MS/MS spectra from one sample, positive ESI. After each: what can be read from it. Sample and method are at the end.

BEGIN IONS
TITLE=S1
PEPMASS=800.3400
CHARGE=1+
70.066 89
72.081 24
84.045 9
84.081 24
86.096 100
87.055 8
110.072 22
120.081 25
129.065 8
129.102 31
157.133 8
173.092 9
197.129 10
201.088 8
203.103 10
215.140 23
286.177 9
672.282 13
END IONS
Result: By mass alone: 173.092 C7H13N2O3+, 129.065 C5H9N2O2+, 120.081 C8H10N+, 87.055 C3H7N2O+, 86.096 C5H12N+, 84.081 C5H10N+, 84.045 C4H6NO+, 72.081 C4H10N+, 70.066 C4H8N+. Eluted at 2.7 min.

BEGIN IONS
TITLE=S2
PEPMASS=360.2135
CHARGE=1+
70.066 31 C4H8N+
72.081 11 C4H10N+
84.081 6 C5H10N+
86.097 100 C5H12N+
116.071 5 C5H10NO2+
120.081 6 C8H10N+
129.102 6
132.102 8 C6H14NO2+
183.113 10 C9H15N2O2+
200.139 4 C9H18N3O2+
201.124 19 C9H17N2O3+
217.134 10 C13H17N2O+
229.119 16 C10H17N2O4+
245.129 4 C14H17N2O2+
247.129 8 C10H19N2O5+
END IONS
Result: Tentatively Leu-Asp-Ile, CCC(C)C(NC(=O)C(CC(=O)O)NC(=O)C(N)CC(C)C)C(=O)O or a related isomer (C16H29N3O6, [M+H]+). Estimated probability 0.51. Eluted at 2.7 min.
Ranked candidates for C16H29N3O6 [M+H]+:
0.13 Ile-Asp-Ile, CCC(C)C(N)C(=O)NC(CC(=O)O)C(=O)NC(C(=O)O)C(C)CC
0.08 Leu-Asp-Ile, CCC(C)C(NC(=O)C(CC(=O)O)NC(=O)C(N)CC(C)C)C(=O)O
0.06 Ile-Asp-Leu, CCC(C)C(N)C(=O)NC(CC(=O)O)C(=O)NC(CC(C)C)C(=O)O
0.06 Leu-Asp-Leu, CC(C)CC(N)C(=O)NC(CC(=O)O)C(=O)NC(CC(C)C)C(=O)O
0.67 other

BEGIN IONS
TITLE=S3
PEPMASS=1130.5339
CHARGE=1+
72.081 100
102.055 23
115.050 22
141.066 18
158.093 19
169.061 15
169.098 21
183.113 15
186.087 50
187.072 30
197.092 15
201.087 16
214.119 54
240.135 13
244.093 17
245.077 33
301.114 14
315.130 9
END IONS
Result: By mass alone: 169.098 C8H13N2O2+, 169.061 C7H9N2O3+, 158.093 C6H12N3O2+, 141.066 C6H9N2O2+, 115.050 C4H7N2O2+, 102.055 C4H8NO2+, 72.081 C4H10N+. Eluted at 2.7 min.

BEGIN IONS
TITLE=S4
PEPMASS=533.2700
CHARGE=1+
70.065 81 C4H8N+
72.081 47 C4H10N+
74.060 13 C3H8NO+
84.045 20 C4H6NO+
84.081 19 C5H10N+
86.097 100 C5H12N+
87.055 36 C3H7N2O+
110.071 24 C5H8N3+
120.081 18 C8H10N+
129.102 23
143.118 64 C7H15N2O+
169.098 13 C8H13N2O2+
171.113 33 C8H15N2O2+
186.124 34 C8H16N3O2+
187.144 15 C9H19N2O2+
201.123 14 C9H17N2O3+
214.119 13 C9H16N3O3+
285.156 36 C12H21N4O4+
END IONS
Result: Likely formula C25H36N6O7 ([M+H]+, ion C25H37N6O7+). This scan alone may not settle the call. Estimated probability 0.73. Eluted at 2.8 min.
Ranked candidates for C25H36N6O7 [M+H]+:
0.40 CC(C)C(NC(=O)CN)C(=O)NC(CC(N)=O)C(=O)NC(Cc1ccccc1)C(=O)N1CCCC1C(=O)O
0.60 other

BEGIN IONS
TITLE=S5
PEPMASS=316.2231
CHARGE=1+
70.065 15 C4H8N+
72.081 9 C4H10N+
84.045 4 C4H6NO+
84.081 10 C5H10N+
86.097 100 C5H12N+
110.071 5 C5H8N3+
120.081 7 C8H10N+
129.102 8
157.134 69 C8H17N2O+
185.129 18 C9H17N2O2+
END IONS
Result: Tentatively Ala-Leu-Ile, CCC(C)C(NC(=O)C(CC(C)C)NC(=O)C(C)N)C(=O)O or a related isomer (C15H29N3O4, [M+H]+). Estimated probability 0.51. Eluted at 2.6 min.

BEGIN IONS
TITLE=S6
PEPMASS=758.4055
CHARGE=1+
70.065 24 C4H8N+
72.081 7 C4H10N+
84.081 7 C5H10N+
86.097 100 C5H12N+
87.055 10 C3H7N2O+
102.055 7 C4H8NO2+
129.066 6 C5H9N2O2+
157.134 12 C8H17N2O+
161.092 6 C6H13N2O3+
172.072 13 C6H10N3O3+
185.129 13 C9H17N2O2+
198.088 7 C8H12N3O3+
215.140 40 C10H19N2O3+
243.109 19 C9H15N4O4+
243.135 61 C11H19N2O4+
269.125 7 C11H17N4O4+
314.143 12 C7H20N7O7+
356.222 10 C22H30NO3+
END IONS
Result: Best ion formula, uncertain: C32H56N9O12+. Estimated probability 0.85. Eluted at 2.6 min.

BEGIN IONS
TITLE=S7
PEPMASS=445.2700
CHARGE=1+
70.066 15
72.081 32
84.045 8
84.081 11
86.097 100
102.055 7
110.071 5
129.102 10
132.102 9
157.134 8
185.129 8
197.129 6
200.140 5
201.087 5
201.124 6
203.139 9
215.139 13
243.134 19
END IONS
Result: Tentative formulas, best first: C25H37N2O5+ (93% of fragment height). Under C25H37N2O5+: fragment formulas: 243.134 C11H19N2O4+, 215.139 C10H19N2O3+, 203.139 C9H19N2O3+, 201.124 C9H17N2O3+, 201.087 C8H13N2O4+, 197.129 C10H17N2O2+, 185.129 C9H17N2O2+, 157.134 C8H17N2O+, 132.102 C6H14NO2+, 102.055 C4H8NO2+, 86.097 C5H12N+, 84.081 C5H10N+, 84.045 C4H6NO+, 72.081 C4H10N+, 70.066 C4H8N+. Eluted at 2.6 min.

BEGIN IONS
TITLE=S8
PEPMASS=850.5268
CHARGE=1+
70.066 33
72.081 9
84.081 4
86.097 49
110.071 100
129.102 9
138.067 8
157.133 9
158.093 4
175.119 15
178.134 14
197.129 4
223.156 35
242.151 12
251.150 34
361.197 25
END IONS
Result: By mass alone: 110.071 C5H8N3+, 86.097 C5H12N+, 72.081 C4H10N+, 70.066 C4H8N+. Eluted at 2.7 min.

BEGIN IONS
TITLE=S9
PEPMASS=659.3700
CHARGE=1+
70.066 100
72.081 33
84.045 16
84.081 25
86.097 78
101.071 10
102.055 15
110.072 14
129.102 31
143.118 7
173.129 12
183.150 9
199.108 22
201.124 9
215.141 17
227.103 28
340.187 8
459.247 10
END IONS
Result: By mass alone: 173.129 C8H17N2O2+, 143.118 C7H15N2O+, 110.072 C5H8N3+, 102.055 C4H8NO2+, 101.071 C4H9N2O+, 86.097 C5H12N+, 84.081 C5H10N+, 84.045 C4H6NO+, 72.081 C4H10N+, 70.066 C4H8N+. Eluted at 2.7 min.

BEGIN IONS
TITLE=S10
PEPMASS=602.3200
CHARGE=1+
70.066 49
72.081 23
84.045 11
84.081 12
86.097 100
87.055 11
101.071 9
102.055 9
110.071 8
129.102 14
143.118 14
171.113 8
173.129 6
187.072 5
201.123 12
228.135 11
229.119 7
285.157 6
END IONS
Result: By mass alone: 173.129 C8H17N2O2+, 171.113 C8H15N2O2+, 143.118 C7H15N2O+, 110.071 C5H8N3+, 102.055 C4H8NO2+, 101.071 C4H9N2O+, 87.055 C3H7N2O+, 86.097 C5H12N+, 84.081 C5H10N+, 84.045 C4H6NO+, 72.081 C4H10N+, 70.066 C4H8N+. Eluted at 2.6 min.

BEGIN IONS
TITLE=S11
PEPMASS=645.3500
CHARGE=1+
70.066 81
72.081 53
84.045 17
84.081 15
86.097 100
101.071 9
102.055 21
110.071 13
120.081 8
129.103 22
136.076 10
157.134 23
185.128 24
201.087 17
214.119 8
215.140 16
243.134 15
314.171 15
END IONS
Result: Tentative formulas, best first: C33H49N4O9+ (100% of fragment height). By mass alone: 157.134 C8H17N2O+, 136.076 C8H10NO+, 120.081 C8H10N+, 110.071 C5H8N3+, 102.055 C4H8NO2+, 101.071 C4H9N2O+, 86.097 C5H12N+, 84.081 C5H10N+, 84.045 C4H6NO+, 72.081 C4H10N+, 70.066 C4H8N+. Eluted at 2.7 min.

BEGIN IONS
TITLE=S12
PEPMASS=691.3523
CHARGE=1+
70.066 23 C4H8N+
72.081 9 C4H10N+
74.060 7 C3H8NO+
84.045 8 C4H6NO+
84.081 7 C5H10N+
86.097 50 C5H12N+
102.055 12 C4H8NO2+
129.102 9
141.102 5 C7H13N2O+
185.092 8 C8H13N2O3+
187.144 6 C9H19N2O2+
197.129 6 C10H17N2O2+
201.124 100 C9H17N2O3+
203.103 6 C8H15N2O4+
215.139 15 C10H19N2O3+
221.113 5 C8H17N2O5+
229.119 38 C10H17N2O4+
358.161 32 C15H24N3O7+
END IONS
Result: Best ion formula, uncertain: C29H51N6O13+. Estimated probability 0.82. Eluted at 2.7 min.

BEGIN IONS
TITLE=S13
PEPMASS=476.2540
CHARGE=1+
56.050 17 C3H6N+
70.066 49 C4H8N+
72.081 55 C4H10N+
74.060 8 C3H8NO+
84.045 11 C4H6NO+
84.081 18 C5H10N+
86.097 100 C5H12N+
102.055 8 C4H8NO2+
104.053 68 C4H10NS+
110.071 17 C5H8N3+
120.081 14 C8H10N+
129.102 34
157.097 13 C7H13N2O2+
203.121 14 C9H19N2OS+
228.135 22 C10H18N3O3+
231.117 9
243.114 12 C9H17N5OS+•
288.138 18 C12H22N3O3S+
END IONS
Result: Best ion formula, uncertain: C20H38N5O6S+. Estimated probability 0.55. Eluted at 2.6 min.

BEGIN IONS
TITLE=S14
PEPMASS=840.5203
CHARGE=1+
70.066 100 C4H8N+
84.081 17 C5H10N+
86.097 56 C5H12N+
127.087 16 C6H11N2O+
129.102 27
130.086 10 C6H12NO2+
147.113 19 C6H15N2O2+
155.082 84 C7H11N2O2+
187.072 8 C7H11N2O4+
199.181 13 C11H23N2O+
218.150 13 C9H20N3O3+
256.129 21 C11H18N3O4+
284.124 100 C12H18N3O5+
300.156 12 C13H22N3O5+
331.234 10 C15H31N4O4+
369.214 11
397.208 24
614.355 17 C31H52NO11+
END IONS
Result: Likely formula C39H69N9O11 ([M+H]+, ion C39H70N9O11+). Estimated probability 0.75. Eluted at 2.7 min.

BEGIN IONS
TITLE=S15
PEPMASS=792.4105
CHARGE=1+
70.066 100 C4H8N+
72.081 25 C4H10N+
84.081 15 C5H10N+
86.097 95 C5H12N+
87.055 7 C3H7N2O+
104.053 17 C4H10NS+
110.072 14 C5H8N3+
129.102 23
136.076 25 C8H10NO+
143.118 14 C7H15N2O+
169.097 8
183.150 53 C10H19N2O+
186.124 30 C8H16N3O2+
189.069 7 C7H13N2O2S+
211.145 22
214.119 7
285.156 7
293.113 7
END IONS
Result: Best ion formula, uncertain: C33H62N9O9S2+. This scan alone may not settle the call. Estimated probability 0.69. Eluted at 2.7 min.

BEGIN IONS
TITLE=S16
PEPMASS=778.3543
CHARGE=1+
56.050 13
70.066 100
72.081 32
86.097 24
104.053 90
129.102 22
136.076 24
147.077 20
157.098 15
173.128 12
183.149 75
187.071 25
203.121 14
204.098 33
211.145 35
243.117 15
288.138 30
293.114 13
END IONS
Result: By mass alone: 173.128 C8H17N2O2+, 157.098 C7H13N2O2+, 147.077 C5H11N2O3+, 136.076 C8H10NO+, 86.097 C5H12N+, 72.081 C4H10N+, 70.066 C4H8N+, 56.050 C3H6N+. Eluted at 2.7 min.

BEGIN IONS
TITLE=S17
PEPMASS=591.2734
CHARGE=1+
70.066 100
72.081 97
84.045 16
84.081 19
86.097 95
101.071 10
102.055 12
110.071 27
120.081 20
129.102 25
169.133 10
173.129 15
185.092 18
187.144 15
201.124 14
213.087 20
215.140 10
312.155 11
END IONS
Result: By mass alone: 173.129 C8H17N2O2+, 120.081 C8H10N+, 110.071 C5H8N3+, 102.055 C4H8NO2+, 101.071 C4H9N2O+, 86.097 C5H12N+, 84.081 C5H10N+, 84.045 C4H6NO+, 72.081 C4H10N+, 70.066 C4H8N+. Eluted at 2.8 min.

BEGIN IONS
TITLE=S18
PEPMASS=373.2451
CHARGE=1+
70.066 15 C4H8N+
72.081 10 C4H10N+
83.061 14 C4H7N2+
84.045 16 C4H6NO+
84.081 15 C5H10N+
86.097 100 C5H12N+
101.071 7 C4H9N2O+
120.081 7 C8H10N+
129.066 9 C5H9N2O2+
129.102 19
132.102 41 C6H14NO2+
147.113 9 C6H15N2O2+
196.145 41 C10H18N3O+
197.129 32 C10H17N2O2+
214.155 13 C10H20N3O2+
224.140 12 C11H18N3O2+
242.150 7 C11H20N3O3+
355.234 15 C17H31N4O4+
END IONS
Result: Tentatively Gln-Leu-Ile, CCC(C)C(NC(=O)C(CC(C)C)NC(=O)C(N)CCC(N)=O)C(=O)O or a related isomer (C17H32N4O5, [M+H]+). Estimated probability 0.52. Eluted at 2.6 min.
Ranked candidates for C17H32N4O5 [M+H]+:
0.08 Gln-Ile-Leu, CCC(C)C(NC(=O)C(N)CCC(N)=O)C(=O)NC(CC(C)C)C(=O)O
0.05 Gln-Leu-Ile, CCC(C)C(NC(=O)C(CC(C)C)NC(=O)C(N)CCC(N)=O)C(=O)O
0.05 Gln-Leu-Leu, CC(C)CC(NC(=O)C(CC(C)C)NC(=O)C(N)CCC(N)=O)C(=O)O
0.82 other

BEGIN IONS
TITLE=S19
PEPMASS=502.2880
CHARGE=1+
70.066 41 C4H8N+
72.081 36 C4H10N+
84.045 11 C4H6NO+
84.081 19 C5H10N+
86.097 100 C5H12N+
101.071 8 C4H9N2O+
102.055 13 C4H8NO2+
110.071 13 C5H8N3+
120.081 8 C8H10N+
129.066 11 C5H9N2O2+
129.102 24
143.118 8 C7H15N2O+
171.113 8 C8H15N2O2+
197.129 7 C10H17N2O2+
201.124 13 C9H17N2O3+
215.140 9 C10H19N2O3+
243.133 6 C11H19N2O4+
258.107 7
END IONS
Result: Best ion formula, uncertain: C22H40N5O8+. Estimated probability 0.68. Eluted at 2.8 min.

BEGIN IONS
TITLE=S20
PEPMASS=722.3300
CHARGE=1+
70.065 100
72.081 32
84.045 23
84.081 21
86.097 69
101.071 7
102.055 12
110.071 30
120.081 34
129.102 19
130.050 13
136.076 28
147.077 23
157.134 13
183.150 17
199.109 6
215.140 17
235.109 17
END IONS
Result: By mass alone: 157.134 C8H17N2O+, 147.077 C5H11N2O3+, 136.076 C8H10NO+, 130.050 C5H8NO3+, 120.081 C8H10N+, 110.071 C5H8N3+, 102.055 C4H8NO2+, 101.071 C4H9N2O+, 86.097 C5H12N+, 84.081 C5H10N+, 84.045 C4H6NO+, 72.081 C4H10N+, 70.065 C4H8N+. Eluted at 2.8 min.

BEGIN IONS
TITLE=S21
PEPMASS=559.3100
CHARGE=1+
70.066 47 C4H8N+
72.081 28 C4H10N+
84.045 39 C4H6NO+
84.081 15 C5H10N+
86.097 94 C5H12N+
90.055 13 C3H8NO2+
101.071 80 C4H9N2O+
102.055 10 C4H8NO2+
129.102 17
141.102 8 C7H13N2O+
196.145 12 C10H18N3O+
197.129 16 C10H17N2O2+
201.124 100 C9H17N2O3+
229.119 28 C10H17N2O4+
242.150 9 C11H20N3O3+
246.145 9 C10H20N3O4+
313.188 11 C14H25N4O4+
357.177 26 C15H25N4O6+
END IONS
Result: Likely formula C24H42N6O9 ([M+H]+, ion C24H43N6O9+). Estimated probability 0.81. Eluted at 2.7 min.
Ranked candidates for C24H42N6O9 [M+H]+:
0.10 CC(C)CC(NC(=O)C(N)CC(=O)O)C(=O)NC(CCC(N)=O)C(=O)NC(CC(C)C)C(=O)NC(C)C(=O)O (in silico)
0.90 other

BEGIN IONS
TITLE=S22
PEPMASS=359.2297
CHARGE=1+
70.066 21 C4H8N+
72.081 11 C4H10N+
84.081 9 C5H10N+
86.097 100 C5H12N+
120.081 4 C8H10N+
129.102 11
132.102 6 C6H14NO2+
141.102 5 C7H13N2O+
155.118 8 C8H15N2O+
183.113 13 C9H15N2O2+
200.140 29 C9H18N3O2+
201.124 11 C9H17N2O3+
228.135 9 C10H18N3O3+
229.118 6 C10H17N2O4+
END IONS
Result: Tentatively Leu-Asn-Ile, CCC(C)C(NC(=O)C(CC(N)=O)NC(=O)C(N)CC(C)C)C(=O)O or a related isomer (C16H30N4O5, [M+H]+). Estimated probability 0.51. Eluted at 2.7 min.
Ranked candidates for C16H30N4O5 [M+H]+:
0.17 Leu-Asn-Ile, CCC(C)C(NC(=O)C(CC(N)=O)NC(=O)C(N)CC(C)C)C(=O)O
0.12 Ile-Asn-Ile, CCC(C)C(N)C(=O)NC(CC(N)=O)C(=O)NC(C(=O)O)C(C)CC
0.07 Ile-Asn-Leu, CCC(C)C(N)C(=O)NC(CC(N)=O)C(=O)NC(CC(C)C)C(=O)O
0.06 Leu-Asn-Leu, CC(C)CC(N)C(=O)NC(CC(N)=O)C(=O)NC(CC(C)C)C(=O)O
0.58 other

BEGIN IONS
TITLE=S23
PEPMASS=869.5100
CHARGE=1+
70.066 100 C4H8N+
72.081 10 C4H10N+
84.081 12 C5H10N+
86.097 44 C5H12N+
101.071 6 C4H9N2O+
110.071 26 C5H8N3+
129.102 23
157.098 7
185.165 7 C10H21N2O+
199.108 30 C9H15N2O3+
200.140 6 C9H18N3O2+
204.135 12 C8H18N3O3+
227.103 34 C10H15N2O4+
318.179 7 C13H20N9O+
369.338 7 C23H45O3+
477.029 7
513.166 6 C13H25N10O12+
787.339 6
END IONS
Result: Likely formula C39H68N10O12 ([M+H]+, ion C39H69N10O12+). Estimated probability 0.75. Eluted at 2.6 min.

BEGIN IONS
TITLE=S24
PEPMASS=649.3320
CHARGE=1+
70.066 100 C4H8N+
72.081 53 C4H10N+
74.060 10 C3H8NO+
84.045 21 C4H6NO+
84.081 25 C5H10N+
86.097 91 C5H12N+
87.055 20 C3H7N2O+
101.071 16 C4H9N2O+
102.055 16 C4H8NO2+
104.053 13
110.071 35 C5H8N3+
120.081 37 C8H10N+
129.102 34
136.076 13 C8H10NO+
187.108 17 C8H15N2O3+
187.144 21 C9H19N2O2+
201.124 12 C9H17N2O3+
215.139 13 C10H19N2O3+
END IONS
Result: Likely formula C29H44N8O9 ([M+H]+, ion C29H45N8O9+). This scan alone may not settle the call. Estimated probability 0.71. Eluted at 2.8 min.

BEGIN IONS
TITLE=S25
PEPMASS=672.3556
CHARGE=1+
70.066 100 C4H8N+
72.081 34 C4H10N+
84.045 15 C4H6NO+
84.081 12 C5H10N+
86.097 81 C5H12N+
101.071 12 C4H9N2O+
110.072 13 C5H8N3+
127.087 10 C6H11N2O+
129.102 16
155.082 76 C7H11N2O2+
157.134 9 C8H17N2O+
171.113 9 C8H15N2O2+
198.124 13 C9H16N3O2+
201.124 18 C9H17N2O3+
226.119 97 C10H16N3O3+
311.208 21
339.203 26
444.246 41
END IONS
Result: Best ion formula, uncertain: C29H50N7O11+. Estimated probability 0.62. Eluted at 2.8 min.

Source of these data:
Sample origin: Mus musculus
MS platform: Q Exactive
Material: jejunum
Extract: methanol-water (1:1)
Method: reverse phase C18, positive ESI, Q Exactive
Title: ABX 3D Mouse Plates 1-16
Accession: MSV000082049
